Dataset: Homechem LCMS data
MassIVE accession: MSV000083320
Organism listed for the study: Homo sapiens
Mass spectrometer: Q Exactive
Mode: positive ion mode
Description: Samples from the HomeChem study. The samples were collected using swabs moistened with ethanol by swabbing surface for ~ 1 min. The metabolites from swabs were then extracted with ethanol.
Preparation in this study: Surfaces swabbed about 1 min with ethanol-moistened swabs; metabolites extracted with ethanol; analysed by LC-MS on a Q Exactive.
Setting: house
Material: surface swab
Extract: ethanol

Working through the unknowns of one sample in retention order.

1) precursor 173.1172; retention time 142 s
large: m/z 81.0700 [C6H9+],127.0753 [C7H11O2+],131.0853,145.1013
medium: m/z 85.0284 [C4H5O2+],85.0645 [C5H9O+],109.0648 [C7H9O+],117.0697,145.0646,150.0141,155.0855,155.1069 [C9H15O2+],158.0721
small: m/z 79.0541 [C6H7+],97.0649 [C6H9O+],99.0441 [C5H7O2+],122.0183,130.0777
Interpretation: C9H17O3+; most likely C9H16O3 as [M+H]+. No structure assigned. (p = 0.86)

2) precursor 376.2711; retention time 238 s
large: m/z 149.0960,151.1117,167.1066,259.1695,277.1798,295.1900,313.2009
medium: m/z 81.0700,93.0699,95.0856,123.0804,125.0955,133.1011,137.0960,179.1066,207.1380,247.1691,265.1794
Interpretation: Low-mass fragments fit 151.1117 C10H15O+, 149.0960 C10H13O+, 137.0960 C9H13O+, 133.1011 C10H13+, 95.0856 C7H11+, 93.0699 C7H9+, 81.0700 C6H9+.

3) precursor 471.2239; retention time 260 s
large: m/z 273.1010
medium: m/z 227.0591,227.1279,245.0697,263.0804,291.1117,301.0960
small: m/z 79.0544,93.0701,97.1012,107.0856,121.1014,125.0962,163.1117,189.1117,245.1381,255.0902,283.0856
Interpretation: Low-mass fragments fit 163.1117 C11H15O+, 107.0856 C8H11+, 97.1012 C7H13+, 93.0701 C7H9+, 79.0544 C6H7+.

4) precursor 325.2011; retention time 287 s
large: m/z 95.0855 [C7H11+],99.0805 [C6H11O+],209.1171 [C12H17O3+]
medium: m/z 79.0544 [C6H7+],81.0700 [C6H9+],93.0699 [C7H9+],105.0698 [C8H9+],107.0855 [C8H11+],109.0650 [C7H9O+],109.1014 [C8H13+],121.1013,123.0804,125.0959,165.0912 [C10H13O2+],181.1223 [C11H17O2+],289.1796 [C18H25O3+],307.1895 [C18H27O4+],325.2010 [C18H29O5+ (precursor)]
Interpretation: Tentatively the lipid FA 18:4;O3 (C18H28O5, [M+H]+). (p = 0.55)

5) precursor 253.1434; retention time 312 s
large: m/z 155.0854 [C12H11+],197.1322,211.1482
medium: m/z 81.0701 [C6H9+],95.0853 [C7H11+],109.0285 [C6H5O2+],109.1012 [C8H13+],111.0804 [C7H11O+],133.1012 [C10H13+],161.0961 [C11H13O+]
small: m/z 83.0857 [C6H11+],91.0541 [C7H7+],107.0854 [C8H11+],119.0854 [C9H11+],159.1165 [C12H15+],169.1011 [C13H13+],179.1067 [C11H15O2+],189.0907 [C12H13O2+]
Interpretation: Best ion formula, uncertain: C14H21O4+. (p = 0.89)

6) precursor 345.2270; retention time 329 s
large: m/z 83.0856 [C6H11+],97.1011 [C7H13+],125.0960,160.9732,161.9765,203.1275 [C10H19O4+]
medium: m/z 107.0855 [C8H11+],111.0803 [C7H11O+],139.0752 [C8H11O2+],157.0859 [C8H13O3+],217.1430 [C11H21O4+]
small: m/z 129.0908 [C7H13O2+],135.0802,153.0909 [C9H13O2+],157.1222 [C9H17O2+],175.0963 [C8H15O4+],188.9679,189.9713
Interpretation: Best ion formula, uncertain: C18H33O6+. (p = 0.59).
Chance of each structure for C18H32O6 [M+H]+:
  8-O-(8-methoxy-8-oxooctyl) 1-O-methyl octanedioate, COC(=O)CCCCCCCOC(=O)CCCCCCC(=O)OC 14%
  8-O-(2-butoxy-2-oxoethyl) 1-O-butyl octanedioate, CCCCOC(=O)CCCCCCC(=O)OCC(=O)OCCCC 4%
  something else 82%

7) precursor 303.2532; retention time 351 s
large: m/z 81.0699 [C6H9+],93.0699 [C7H9+],109.1011 [C8H13+],110.1045,121.1012,123.1168 [C9H15+],124.1202,133.1010 [C10H13+],147.1168 [C11H15+],149.0961 [C10H13O+],257.2175
medium: m/z 79.0543 [C6H7+],95.0855 [C7H11+],107.0855 [C8H11+],119.0859 [C9H11+],148.1203,285.1860,285.2194
Interpretation: Best ion formula, uncertain: C17H35O4+. (p = 0.57)

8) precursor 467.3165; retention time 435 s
large: m/z 187.1116 [C13H15O+],315.1949 [C20H27O3+]
medium: m/z 109.1011 [C8H13+]
small: m/z 81.0699 [C6H9+],87.0441 [C4H7O2+],91.0536 [C7H7+],93.0699 [C7H9+],95.0855 [C7H11+],97.1012 [C7H13+],103.0390 [C4H7O3+],107.0853 [C8H11+],121.1009,133.1008 [C10H13+],135.1167 [C10H15+],145.1015 [C11H13+],158.8826,269.1901 [C19H25O+],456.8260
Interpretation: C30H43O4+; most likely C30H42O4 as [M+H]+. No structure assigned. Likely class: Prenol lipids. (p = 0.75)
